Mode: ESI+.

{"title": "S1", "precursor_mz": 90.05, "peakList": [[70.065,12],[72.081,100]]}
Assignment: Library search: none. Formula: undetermined. Elutes at 742 s.

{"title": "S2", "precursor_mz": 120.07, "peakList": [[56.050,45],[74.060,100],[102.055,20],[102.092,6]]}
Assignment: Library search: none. Formula: undetermined. Elutes at 744 s.

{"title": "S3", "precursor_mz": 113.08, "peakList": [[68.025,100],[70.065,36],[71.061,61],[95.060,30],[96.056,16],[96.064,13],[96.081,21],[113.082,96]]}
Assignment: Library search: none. Formula: undetermined. Elutes at 745 s.

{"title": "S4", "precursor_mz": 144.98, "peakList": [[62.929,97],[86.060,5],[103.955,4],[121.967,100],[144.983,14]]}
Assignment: Likely inorganic or metal-containing ion. Elutes at 746 s.

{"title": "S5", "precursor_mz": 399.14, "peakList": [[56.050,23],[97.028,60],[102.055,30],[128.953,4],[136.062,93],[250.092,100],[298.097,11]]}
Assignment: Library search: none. Formula: undetermined. Fragments with one fitting formula: 136.062 C5H6N5+, 102.055 C4H8NO2+, 97.028 C5H5O2+, 56.050 C3H6N+. Often a marker: 136.062 (protonated adenine); isomers are possible. Elutes at 749 s.

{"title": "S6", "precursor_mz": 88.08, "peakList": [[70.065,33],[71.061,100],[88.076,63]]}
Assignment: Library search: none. Formula: undetermined. Elutes at 749 s.

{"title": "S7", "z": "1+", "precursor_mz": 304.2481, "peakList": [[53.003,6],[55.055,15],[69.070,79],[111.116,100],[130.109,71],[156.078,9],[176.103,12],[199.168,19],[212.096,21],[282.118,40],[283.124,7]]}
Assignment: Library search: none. Formula: undetermined. Fragments with one fitting formula: 111.116 C8H15+, 69.070 C5H9+, 55.055 C4H7+. Elutes at 751 s.

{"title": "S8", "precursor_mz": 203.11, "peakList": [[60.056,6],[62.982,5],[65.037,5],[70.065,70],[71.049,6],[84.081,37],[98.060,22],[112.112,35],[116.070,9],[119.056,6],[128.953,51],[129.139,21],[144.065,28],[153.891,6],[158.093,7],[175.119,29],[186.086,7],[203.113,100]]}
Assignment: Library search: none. Formula: undetermined. Fragments with one fitting formula: 129.139 C7H17N2+, 71.049 C4H7O+. Elutes at 752 s.

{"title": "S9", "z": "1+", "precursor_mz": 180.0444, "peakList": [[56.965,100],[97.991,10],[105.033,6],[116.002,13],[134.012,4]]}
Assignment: Probably not a sample metabolite as such: calcium adduct ion, CaC6H10N3O+. Elutes at 753 s.

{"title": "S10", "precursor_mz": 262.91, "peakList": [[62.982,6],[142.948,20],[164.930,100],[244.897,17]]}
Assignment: Likely inorganic or metal-containing ion. Elutes at 762 s.

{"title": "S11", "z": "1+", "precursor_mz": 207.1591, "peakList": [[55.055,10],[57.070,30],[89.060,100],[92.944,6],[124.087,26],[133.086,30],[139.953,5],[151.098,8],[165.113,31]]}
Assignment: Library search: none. Formula: undetermined. Fragments with one fitting formula: 151.098 C7H11N4+, 133.086 C6H13O3+, 124.087 C6H10N3+, 89.060 C4H9O2+, 57.070 C4H9+. Often a marker: 133.086 (polyethylene glycol unit), 89.060 (polyethylene glycol unit); isomers are possible. Elutes at 764 s.

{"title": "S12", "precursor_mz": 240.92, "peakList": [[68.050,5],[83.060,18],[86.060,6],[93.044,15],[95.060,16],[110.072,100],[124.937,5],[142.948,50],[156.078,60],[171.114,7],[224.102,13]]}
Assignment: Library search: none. Formula: undetermined. Elutes at 765 s.

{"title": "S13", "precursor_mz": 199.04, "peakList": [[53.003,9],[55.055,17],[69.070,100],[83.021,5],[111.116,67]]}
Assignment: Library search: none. Formula: undetermined. Elutes at 766 s.

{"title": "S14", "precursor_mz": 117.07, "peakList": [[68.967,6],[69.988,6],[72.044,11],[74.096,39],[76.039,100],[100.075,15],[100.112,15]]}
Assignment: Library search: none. Formula: undetermined. Elutes at 767 s.

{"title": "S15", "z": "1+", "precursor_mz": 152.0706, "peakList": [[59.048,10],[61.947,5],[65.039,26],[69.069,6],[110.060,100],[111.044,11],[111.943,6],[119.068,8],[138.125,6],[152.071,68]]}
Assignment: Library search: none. Formula: undetermined. Fragments with one fitting formula: 111.044 C6H7O2+, 110.060 C6H8NO+, 69.069 C5H9+, 65.039 C5H5+. Elutes at 768 s.

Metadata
Species: Homo sapiens
Mass spectrometer: Q Exactive
Material: urine
Smoking: NonSmoker
Method: pHILIC, Q Exactive, positive mode MS/MS
Extract: chloroform/methanol/water (1:3:1)
Clinical group: resistant hypertension patients
Study: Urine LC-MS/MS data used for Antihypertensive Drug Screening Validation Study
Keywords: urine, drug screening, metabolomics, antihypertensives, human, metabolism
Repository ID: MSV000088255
